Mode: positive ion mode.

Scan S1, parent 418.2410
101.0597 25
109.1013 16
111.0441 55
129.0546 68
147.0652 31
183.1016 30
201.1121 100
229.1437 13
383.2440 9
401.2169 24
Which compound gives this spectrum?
Small ions: 147.0652 C6H11O4+, 129.0546 C6H9O3+, 111.0441 C6H7O2+, 109.1013 C8H13+, 101.0597 C5H9O2+. Candidate ion formulas, none certain: C18H37NNaO8+ 0.35. Retention 5.1 min.

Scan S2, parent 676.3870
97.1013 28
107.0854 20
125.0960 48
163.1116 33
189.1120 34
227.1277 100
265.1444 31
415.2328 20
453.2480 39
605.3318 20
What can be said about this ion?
Small ions: 163.1116 C11H15O+, 125.0960 C8H13O+, 107.0854 C8H11+, 97.1013 C7H13+. Retention 5.1 min.

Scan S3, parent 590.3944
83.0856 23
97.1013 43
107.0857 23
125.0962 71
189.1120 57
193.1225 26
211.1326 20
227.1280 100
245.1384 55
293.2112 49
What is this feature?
Small ions: 125.0962 C8H13O+, 107.0857 C8H11+, 97.1013 C7H13+, 83.0856 C6H11+. Retention 5.1 min.

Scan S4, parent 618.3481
81.0700 18 C6H9+
97.1012 28 C7H13+
123.0804 49 C8H11O+
125.0961 53 C8H13O+
153.0910 29 C9H13O2+
189.1121 51 C9H17O4+
227.1279 100 C12H19O4+
397.2221 40 C21H33O7+
413.2171 55 C21H33O8+
583.3110 57 C30H47O11+
Annotation?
Tentative composition C30H52NO12+. This ion alone may not settle the call. Retention 5.1 min.

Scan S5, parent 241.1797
81.0700 100 C6H9+
93.0699 77 C7H9+
95.0855 39 C7H11+
107.0855 40 C8H11+
121.1011 28 C9H13+
133.1012 30
135.1167 35 C10H15+
149.1326 65 C11H17+
159.1169 43 C12H15+
195.1383 28 C12H19O2+
Best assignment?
Tentatively the lipid FA 12:2;O ethyl ester (C14H24O3, [M+H]+). Retention 5.1 min.

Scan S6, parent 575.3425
83.0857 19 C6H11+
97.1012 68 C7H13+
107.0856 25 C8H11+
125.0961 100 C8H13O+
189.1121 99 C9H17O4+
227.1279 78 C12H19O4+
245.1381 19 C12H21O5+
369.2271 30 C20H33O6+
387.2378 39 C20H35O7+
539.3213 20 C29H47O9+
What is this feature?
Tentative composition C29H51O11+. Retention 5.1 min.

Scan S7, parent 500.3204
125.0962 33 C8H13O+
149.0963 26 C10H13O+
151.1118 33 C10H15O+
153.0910 38 C9H13O2+
165.0913 24 C10H13O2+
167.1067 64 C10H15O2+
183.1017 68 C10H15O3+
195.1015 100 C11H15O3+
277.1798 38 C17H25O3+
295.1903 59 C17H27O4+
Best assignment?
C26H46NO8+; most likely C26H42O8 as [M+NH4]+. No structure assigned. This scan alone may not settle the call. Retention 5.1 min.

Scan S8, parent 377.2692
93.0699 67 C7H9+
99.0441 53 C5H7O2+
107.0856 83 C8H11+
119.0860 55 C9H11+
121.1012 63 C9H13+
125.0964 100 C8H13O+
127.1117 57 C8H15O+
149.0960 53 C10H13O+
189.1272 52 C13H17O+
377.2690 50 C23H37O4+ (precursor)
Which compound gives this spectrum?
Tentative composition C23H37O4+. This scan alone may not settle the call. Retention 5.2 min.

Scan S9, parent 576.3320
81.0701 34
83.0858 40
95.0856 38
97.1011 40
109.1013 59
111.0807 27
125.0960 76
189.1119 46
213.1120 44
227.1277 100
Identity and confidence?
Candidate ion formulas, none certain: C35H46NO6+ 0.64. If C35H46NO6+: peaks explained: 227.1277 C12H19O4+, 213.1120 C11H17O4+, 189.1119 C9H17O4+, 125.0960 C8H13O+, 111.0807 C7H11O+, 109.1013 C8H13+, 97.1011 C7H13+, 95.0856 C7H11+, 83.0858 C6H11+, 81.0701 C6H9+. Retention 5.2 min.

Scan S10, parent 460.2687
83.0855 3
95.0856 3
99.0439 4 C5H7O2+
107.0859 12 C8H11+
119.0855 100 C9H11+
125.0959 4
133.1020 3
135.0806 29 C9H11O+
415.2119 3
460.2753 4
What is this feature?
Tentative composition C26H38NO6+. This scan alone may not settle the call. Retention 5.2 min.

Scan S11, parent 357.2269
83.0857 31 C6H11+
95.0858 11 C7H11+
97.1011 16 C7H13+
107.0855 9 C8H11+
109.1013 9 C8H13+
111.0807 14 C7H11O+
113.0961 9 C7H13O+
125.0962 16 C8H13O+
175.0968 9 C8H15O4+
357.2288 100 C19H33O6+ (precursor)
Best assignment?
C19H33O6+; most likely C19H32O6 as [M+H]+. No structure assigned. This scan alone may not settle the call. Retention 5.2 min.

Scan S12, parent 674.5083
81.0702 6 C6H9+
99.0805 8 C6H11O+
101.0964 6 C6H13O+
107.0855 7 C8H11+
115.0754 18 C6H11O2+
117.0910 100 C6H13O2+
125.0964 8 C8H13O+
175.1335 32 C9H19O3+
227.1274 8 C12H19O4+
233.1754 12 C12H25O4+
What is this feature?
Tentatively PPG (11), CC(O)COC(C)COC(C)COC(C)COC(C)COC(C)COC(C)COC(C)COC(C)COC(C)COC(C)CO (C33H68O12, [M+NH4]+). Class: Organooxygen compounds. Retention 5.3 min.
Structure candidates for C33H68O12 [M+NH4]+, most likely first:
- 0.68 PPG (11), CC(O)COC(C)COC(C)COC(C)COC(C)COC(C)COC(C)COC(C)COC(C)COC(C)COC(C)CO
- 0.32 something else

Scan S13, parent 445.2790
81.0703 7 C6H9+
93.0700 6 C7H9+
95.0856 6 C7H11+
107.0856 12 C8H11+
109.1012 6 C8H13+
119.0857 7 C9H11+
121.1016 6 C9H13+
125.0961 12 C8H13O+
159.1166 6 C12H15+
445.2788 100 C19H37N6O6+ (precursor)
Annotation?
Tentative composition C19H37N6O6+. This scan alone may not settle the call. Retention 5.3 min.

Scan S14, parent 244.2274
81.0702 8 C6H9+
83.0856 8 C6H11+
85.1012 24 C6H13+
95.0856 34 C7H11+
97.1011 6 C7H13+
109.1015 23 C8H13+
123.1168 7 C9H15+
226.2169 33 C14H28NO+
227.2006 100 C14H27O2+
244.2274 52 C14H30NO2+ (precursor)
What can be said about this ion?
[M+H]+ of C14H29NO2; a weak lead is N-lauroylethanolamine, CCCCCCCCCCCC(=O)NCCO or something close to it. Class: Organonitrogen compounds. Retention 5.3 min.
Structure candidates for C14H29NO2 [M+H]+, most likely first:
- 0.52 N-lauroylethanolamine, CCCCCCCCCCCC(=O)NCCO
- 0.11 N-(3-hydroxypropyl)undecanamide, CCCCCCCCCCC(=O)NCCCO
- 0.05 2-aminoethyl dodecanoate, CCCCCCCCCCCC(=O)OCCN
- 0.32 something else

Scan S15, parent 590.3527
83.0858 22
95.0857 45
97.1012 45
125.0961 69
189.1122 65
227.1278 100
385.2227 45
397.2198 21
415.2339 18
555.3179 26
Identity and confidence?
Small ions: 125.0961 C8H13O+, 97.1012 C7H13+, 95.0857 C7H11+, 83.0858 C6H11+. Candidate ion formulas, none certain: C29H52NO11+ 0.40. Retention 5.3 min.

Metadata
Species named by the depositors: Homo sapiens
Instrument: Q Exactive
Preparation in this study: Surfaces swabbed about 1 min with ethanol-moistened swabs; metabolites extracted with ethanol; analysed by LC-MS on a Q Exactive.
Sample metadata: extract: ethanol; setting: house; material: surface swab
Project: Homechem LCMS data
Tags: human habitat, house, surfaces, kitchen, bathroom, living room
